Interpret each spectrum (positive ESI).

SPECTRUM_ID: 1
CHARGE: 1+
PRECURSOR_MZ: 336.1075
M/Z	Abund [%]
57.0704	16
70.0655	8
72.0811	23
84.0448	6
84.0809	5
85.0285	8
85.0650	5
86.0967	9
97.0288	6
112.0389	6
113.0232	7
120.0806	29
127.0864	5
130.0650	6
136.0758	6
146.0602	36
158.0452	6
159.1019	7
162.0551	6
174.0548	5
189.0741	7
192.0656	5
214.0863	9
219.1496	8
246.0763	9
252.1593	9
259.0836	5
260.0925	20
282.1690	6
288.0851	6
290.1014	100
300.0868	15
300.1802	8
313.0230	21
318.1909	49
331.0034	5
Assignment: Tentative composition C16H18NO7+. Confidence 0.88. It comes off at 114 s.
Peak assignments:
  300.0868 C16H14NO5+
  290.1014 C15H16NO5+
  260.0925 C14H14NO4+
  246.0763 C13H12NO4+
  214.0863 C13H12NO2+
  192.0656 C10H10NO3+
  174.0548 C10H8NO2+
  162.0551 C9H8NO2+
  158.0452 C6H8NO4+
  146.0602 C9H8NO+
  136.0758 C8H10NO+
  130.0650 C9H8N+
  120.0806 C8H10N+
  113.0232 C5H5O3+
  112.0389 C5H6NO2+
  97.0288 C5H5O2+
  86.0967 C5H12N+
  85.0650 C5H9O+
  85.0285 C4H5O2+
  84.0809 C5H10N+
  84.0448 C4H6NO+
  72.0811 C4H10N+
  70.0655 C4H8N+
  57.0704 C4H9+

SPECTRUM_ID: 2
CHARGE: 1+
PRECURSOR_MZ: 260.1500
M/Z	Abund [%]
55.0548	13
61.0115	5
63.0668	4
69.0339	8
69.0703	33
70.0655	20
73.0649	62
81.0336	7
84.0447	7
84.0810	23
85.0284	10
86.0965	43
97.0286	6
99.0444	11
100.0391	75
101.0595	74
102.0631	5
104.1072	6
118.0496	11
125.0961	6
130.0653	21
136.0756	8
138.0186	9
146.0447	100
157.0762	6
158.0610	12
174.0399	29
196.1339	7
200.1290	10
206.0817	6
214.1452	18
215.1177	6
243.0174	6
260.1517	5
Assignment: Tentative composition C12H22NO5+. Confidence 0.73. It comes off at 115 s.
Peak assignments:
  260.1517 C12H22NO5+ precursor
  196.1339 C11H18NO2+
  174.0399 C6H8NO5+
  146.0447 C5H8NO4+
  138.0186 C6H4NO3+
  136.0756 C8H10NO+
  130.0653 C9H8N+
  125.0961 C8H13O+
  118.0496 C4H8NO3+
  104.1072 C5H14NO+
  101.0595 C5H9O2+
  100.0391 C4H6NO2+
  99.0444 C5H7O2+
  97.0286 C5H5O2+
  86.0965 C5H12N+
  85.0284 C4H5O2+
  84.0810 C5H10N+
  84.0447 C4H6NO+
  81.0336 C5H5O+
  73.0649 C4H9O+
  70.0655 C4H8N+
  69.0703 C5H9+
  69.0339 C4H5O+
  55.0548 C4H7+

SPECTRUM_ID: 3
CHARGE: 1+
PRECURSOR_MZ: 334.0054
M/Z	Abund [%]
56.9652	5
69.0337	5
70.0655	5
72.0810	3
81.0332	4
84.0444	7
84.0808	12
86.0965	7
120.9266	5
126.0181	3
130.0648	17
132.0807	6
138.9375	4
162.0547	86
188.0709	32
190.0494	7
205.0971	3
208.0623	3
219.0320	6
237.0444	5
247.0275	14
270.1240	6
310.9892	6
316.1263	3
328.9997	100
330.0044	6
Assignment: Fragments with one fitting formula: 132.0807 C9H10N+, 130.0648 C9H8N+, 86.0965 C5H12N+, 84.0808 C5H10N+, 84.0444 C4H6NO+, 70.0655 C4H8N+. Formula: undetermined. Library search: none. It comes off at 115 s.

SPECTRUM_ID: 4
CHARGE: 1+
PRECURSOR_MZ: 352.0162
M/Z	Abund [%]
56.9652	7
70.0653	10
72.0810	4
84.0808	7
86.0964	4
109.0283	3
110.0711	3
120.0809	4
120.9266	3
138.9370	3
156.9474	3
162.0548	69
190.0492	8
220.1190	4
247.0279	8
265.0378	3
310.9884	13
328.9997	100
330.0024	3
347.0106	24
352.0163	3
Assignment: Fragments with one fitting formula: 84.0808 C5H10N+, 70.0653 C4H8N+. Formula: undetermined. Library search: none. It comes off at 115 s.

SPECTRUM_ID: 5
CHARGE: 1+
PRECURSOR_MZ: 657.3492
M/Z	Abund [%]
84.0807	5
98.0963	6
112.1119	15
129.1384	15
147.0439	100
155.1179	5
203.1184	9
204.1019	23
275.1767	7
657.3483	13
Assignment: Tentative composition C34H49N4O9+. Confidence 0.74. It comes off at 116 s.
Peak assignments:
  657.3483 C34H49N4O9+ precursor
  204.1019 C12H14NO2+
  203.1184 C12H15N2O+
  155.1179 C8H15N2O+
  147.0439 C9H7O2+
  129.1384 C7H17N2+
  112.1119 C7H14N+
  98.0963 C6H12N+
  84.0807 C5H10N+
Ranked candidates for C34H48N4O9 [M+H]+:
  O=C1CC(c2ccc(O)cc2)NCCCNCCCCN(C(=O)C=Cc2ccc(OC3OC(CO)C(O)C(O)C3O)cc2)CCCN1 (in silico) (11%)
  O=C1CC(c2ccc(OC3OC(CO)C(O)C(O)C3O)cc2)NCCCNCCCCN(C(=O)C=Cc2ccc(O)cc2)CCCN1 (in silico) (3%)
  something else (86%)

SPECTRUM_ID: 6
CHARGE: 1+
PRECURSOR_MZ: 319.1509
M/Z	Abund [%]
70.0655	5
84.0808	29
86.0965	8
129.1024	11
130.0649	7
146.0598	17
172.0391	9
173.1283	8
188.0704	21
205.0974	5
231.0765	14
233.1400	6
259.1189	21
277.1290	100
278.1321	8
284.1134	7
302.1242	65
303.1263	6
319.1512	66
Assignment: Tentative composition C14H19N6O3+. A better scan would help confirm this. Confidence 0.75. It comes off at 116 s.
Peak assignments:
  319.1512 C14H19N6O3+ precursor
  302.1242 C14H16N5O3+
  284.1134 C14H14N5O2+
  277.1290 C13H17N4O3+
  259.1189 C13H15N4O2+
  233.1400 C12H17N4O+
  231.0765 C12H11N2O3+
  205.0974 C11H13N2O2+
  188.0704 C11H10NO2+
  172.0391 C10H6NO2+
  146.0598 C9H8NO+
  130.0649 C9H8N+
  129.1024 C6H13N2O+
  86.0965 C5H12N+
  84.0808 C5H10N+
  70.0655 C4H8N+

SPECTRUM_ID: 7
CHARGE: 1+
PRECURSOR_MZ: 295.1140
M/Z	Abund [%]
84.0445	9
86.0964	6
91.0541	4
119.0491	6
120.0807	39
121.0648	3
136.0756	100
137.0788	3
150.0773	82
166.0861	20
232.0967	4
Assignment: Ion C11H15N6O4+, likely [M+H]+ of C11H14N6O4; structure open. A better scan would help confirm this. Confidence 0.88. It comes off at 116 s.
Peak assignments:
  150.0773 C6H8N5+
  136.0756 C8H10NO+
  120.0807 C8H10N+
  86.0964 C5H12N+
  84.0445 C4H6NO+
Ranked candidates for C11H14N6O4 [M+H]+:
  COC(=O)C(NC(=O)Nc1ncnc2nc[nH]c12)C(C)O (in silico) (17%)
  something else (83%)

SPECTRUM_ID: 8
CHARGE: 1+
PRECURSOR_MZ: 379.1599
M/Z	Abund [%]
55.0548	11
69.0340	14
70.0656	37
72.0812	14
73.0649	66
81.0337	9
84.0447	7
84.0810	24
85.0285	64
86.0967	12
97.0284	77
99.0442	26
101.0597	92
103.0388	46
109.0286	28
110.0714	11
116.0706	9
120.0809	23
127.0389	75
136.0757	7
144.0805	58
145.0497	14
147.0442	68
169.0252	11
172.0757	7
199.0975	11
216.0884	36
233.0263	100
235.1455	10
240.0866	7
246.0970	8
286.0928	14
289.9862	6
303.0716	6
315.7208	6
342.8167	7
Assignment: Losses from the precursor: C6H12O6 to 199.0975, C12H20O10 to 55.0548. Fragments with one fitting formula: 145.0497 C6H9O4+, 144.0805 C10H10N+, 136.0757 C8H10NO+, 127.0389 C6H7O3+, 120.0809 C8H10N+, 116.0706 C5H10NO2+, 110.0714 C5H8N3+, 109.0286 C6H5O2+, 103.0388 C4H7O3+, 101.0597 C5H9O2+, 99.0442 C5H7O2+, 97.0284 C5H5O2+, 86.0967 C5H12N+, 85.0285 C4H5O2+, 84.0810 C5H10N+, 84.0447 C4H6NO+, 81.0337 C5H5O+, 73.0649 C4H9O+, 72.0812 C4H10N+, 70.0656 C4H8N+, 69.0340 C4H5O+, 55.0548 C4H7+. Formula: undetermined. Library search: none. It comes off at 117 s.

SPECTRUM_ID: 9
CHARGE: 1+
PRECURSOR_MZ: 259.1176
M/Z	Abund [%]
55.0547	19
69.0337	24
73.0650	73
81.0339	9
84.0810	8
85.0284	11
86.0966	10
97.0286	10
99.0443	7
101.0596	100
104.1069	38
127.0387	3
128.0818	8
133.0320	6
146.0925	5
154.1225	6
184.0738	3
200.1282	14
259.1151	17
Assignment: Fragments with one fitting formula: 154.1225 C9H16NO+, 128.0818 C5H10N3O+, 104.1069 C5H14NO+, 101.0596 C5H9O2+, 99.0443 C5H7O2+, 97.0286 C5H5O2+, 86.0966 C5H12N+, 85.0284 C4H5O2+, 84.0810 C5H10N+, 81.0339 C5H5O+, 73.0650 C4H9O+, 69.0337 C4H5O+, 55.0547 C4H7+. Tentative formulas, best first: C13H15N4O2+ (score 0.09, explains 84%). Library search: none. It comes off at 117 s.

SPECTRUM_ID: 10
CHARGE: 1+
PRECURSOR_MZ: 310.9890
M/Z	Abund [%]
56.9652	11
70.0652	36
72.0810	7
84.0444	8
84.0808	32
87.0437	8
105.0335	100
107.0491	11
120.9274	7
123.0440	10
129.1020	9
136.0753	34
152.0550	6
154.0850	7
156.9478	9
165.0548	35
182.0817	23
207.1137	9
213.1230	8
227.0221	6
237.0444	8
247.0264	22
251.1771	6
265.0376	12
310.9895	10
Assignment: Fragments with one fitting formula: 107.0491 C7H7O+, 87.0437 C4H7O2+, 84.0808 C5H10N+, 84.0444 C4H6NO+, 72.0810 C4H10N+, 70.0652 C4H8N+. Formula: undetermined. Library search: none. It comes off at 117 s.

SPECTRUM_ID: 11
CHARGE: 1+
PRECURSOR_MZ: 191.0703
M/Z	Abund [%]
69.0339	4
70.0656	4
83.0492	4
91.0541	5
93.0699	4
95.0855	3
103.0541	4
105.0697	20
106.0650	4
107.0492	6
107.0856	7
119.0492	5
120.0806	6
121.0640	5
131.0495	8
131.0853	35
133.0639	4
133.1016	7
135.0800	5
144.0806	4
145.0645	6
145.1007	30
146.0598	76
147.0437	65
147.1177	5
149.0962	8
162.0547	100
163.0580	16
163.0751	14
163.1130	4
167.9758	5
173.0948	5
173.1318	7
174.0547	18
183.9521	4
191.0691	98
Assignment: Tentative composition C11H11O3+. It comes off at 118 s.

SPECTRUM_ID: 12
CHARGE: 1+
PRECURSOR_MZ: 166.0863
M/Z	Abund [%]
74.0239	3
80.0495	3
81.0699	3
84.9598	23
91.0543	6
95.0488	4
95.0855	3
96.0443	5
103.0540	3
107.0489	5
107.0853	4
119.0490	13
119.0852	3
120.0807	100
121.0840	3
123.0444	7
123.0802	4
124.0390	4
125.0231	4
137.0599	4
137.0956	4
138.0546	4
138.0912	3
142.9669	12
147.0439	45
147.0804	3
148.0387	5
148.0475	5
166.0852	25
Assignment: Ion C9H12NO2+, likely [M+H]+ of C9H11NO2; structure open. Confidence 0.85. It comes off at 119 s.
Peak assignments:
  166.0852 C9H12NO2+ precursor
  138.0546 C7H8NO2+
  123.0802 C8H11O+
  123.0444 C7H7O2+
  120.0807 C8H10N+
  119.0490 C8H7O+
  107.0489 C7H7O+
  96.0443 C5H6NO+
  95.0488 C6H7O+
  91.0543 C7H7+
Ranked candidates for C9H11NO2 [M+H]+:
  Phenylalanine, NC(Cc1ccccc1)C(=O)O (20%)
  2,3,6,7-tetrahydro-1H-indole-2-carboxylic acid, O=C(O)C1CC2=C(CCC=C2)N1 (10%)
  4,5-bis(ethenyl)-2,3-dihydro-1H-pyrrole-2-carboxylic acid, C=CC1=C(C=C)NC(C(=O)O)C1 (3%)
  something else (67%)

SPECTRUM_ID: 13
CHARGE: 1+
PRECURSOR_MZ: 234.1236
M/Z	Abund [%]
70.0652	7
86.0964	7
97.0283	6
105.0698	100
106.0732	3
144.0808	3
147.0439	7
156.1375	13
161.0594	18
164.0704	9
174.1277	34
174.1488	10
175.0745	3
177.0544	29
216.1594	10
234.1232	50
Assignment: Tentative composition C12H16N3O2+. The call may need more than this one scan. Confidence 0.66. It comes off at 119 s.
Peak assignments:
  234.1232 C12H16N3O2+ precursor
  164.0704 C9H10NO2+
  161.0594 C10H9O2+
  147.0439 C9H7O2+
  105.0698 C8H9+
  97.0283 C5H5O2+
  86.0964 C5H12N+
  70.0652 C4H8N+

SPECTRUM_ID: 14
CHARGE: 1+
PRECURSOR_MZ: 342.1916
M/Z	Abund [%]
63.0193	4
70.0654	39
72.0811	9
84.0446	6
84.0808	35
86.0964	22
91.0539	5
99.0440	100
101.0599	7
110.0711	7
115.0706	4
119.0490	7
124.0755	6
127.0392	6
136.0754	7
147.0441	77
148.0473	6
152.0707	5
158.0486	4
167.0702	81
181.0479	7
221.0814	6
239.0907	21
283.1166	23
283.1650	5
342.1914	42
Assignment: Fragments with one fitting formula: 136.0754 C8H10NO+, 127.0392 C6H7O3+, 124.0755 C7H10NO+, 110.0711 C5H8N3+, 101.0599 C5H9O2+, 99.0440 C5H7O2+, 86.0964 C5H12N+, 84.0808 C5H10N+, 84.0446 C4H6NO+, 72.0811 C4H10N+, 70.0654 C4H8N+. Tentative formulas, best first: C17H28NO6+ (score 0.45, explains 88%). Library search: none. It comes off at 119 s.

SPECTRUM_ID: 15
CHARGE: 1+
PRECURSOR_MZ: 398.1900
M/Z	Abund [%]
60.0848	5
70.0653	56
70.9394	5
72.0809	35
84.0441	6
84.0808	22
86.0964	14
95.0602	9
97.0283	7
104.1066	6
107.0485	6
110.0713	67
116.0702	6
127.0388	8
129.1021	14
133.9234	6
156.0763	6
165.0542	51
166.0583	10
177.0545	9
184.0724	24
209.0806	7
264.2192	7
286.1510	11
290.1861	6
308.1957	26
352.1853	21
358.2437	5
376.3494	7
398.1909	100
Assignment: Losses from the precursor: CH2O2 to 352.1853. Fragments with one fitting formula: 156.0763 C6H10N3O2+, 129.1021 C6H13N2O+, 127.0388 C6H7O3+, 116.0702 C5H10NO2+, 110.0713 C5H8N3+, 104.1066 C5H14NO+, 97.0283 C5H5O2+, 95.0602 C5H7N2+, 86.0964 C5H12N+, 84.0808 C5H10N+, 84.0441 C4H6NO+, 72.0809 C4H10N+, 70.0653 C4H8N+. Tentative formulas, best first: C18H28N3O7+ (score 0.19, explains 97%). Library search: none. It comes off at 120 s.

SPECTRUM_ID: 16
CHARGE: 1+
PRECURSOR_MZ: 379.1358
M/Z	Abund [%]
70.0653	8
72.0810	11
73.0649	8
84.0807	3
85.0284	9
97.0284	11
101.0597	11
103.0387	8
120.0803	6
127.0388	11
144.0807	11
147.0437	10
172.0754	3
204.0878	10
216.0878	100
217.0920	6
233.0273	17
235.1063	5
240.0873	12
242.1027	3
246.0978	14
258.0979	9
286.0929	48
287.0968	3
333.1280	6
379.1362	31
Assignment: Ion C15H19N6O6+, likely [M+H]+ of C15H18N6O6; structure open. A better scan would help confirm this. Confidence 0.84. It comes off at 120 s.
Peak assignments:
  379.1362 C15H19N6O6+ precursor
  286.0929 C13H12N5O3+
  216.0878 C10H10N5O+
  204.0878 C9H10N5O+
  147.0437 C9H7O2+
  144.0807 C10H10N+
  127.0388 C6H7O3+
  120.0803 C8H10N+
  103.0387 C4H7O3+
  101.0597 C5H9O2+
  97.0284 C5H5O2+
  85.0284 C4H5O2+
  73.0649 C4H9O+
  72.0810 C4H10N+
  70.0653 C4H8N+
Ranked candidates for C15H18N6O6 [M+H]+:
  COC(=O)NC(C(=O)O)C(O)Cc1c(C)nc2n(C)c3nc[nH]c3c(=O)n12 (in silico) (18%)
  something else (82%)

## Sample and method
Source given for the study: C57BL/6N
Mass spectrometer: Q Exactive
Sample metadata: extract: methanol-water (1:1); latitude and longitude as deposited: 42.06 N, 87.67 W; material: control food; method: C18 reverse phase, positive mode, Q Exactive; time: surgery
Title: ONR Primary - Stool
Repository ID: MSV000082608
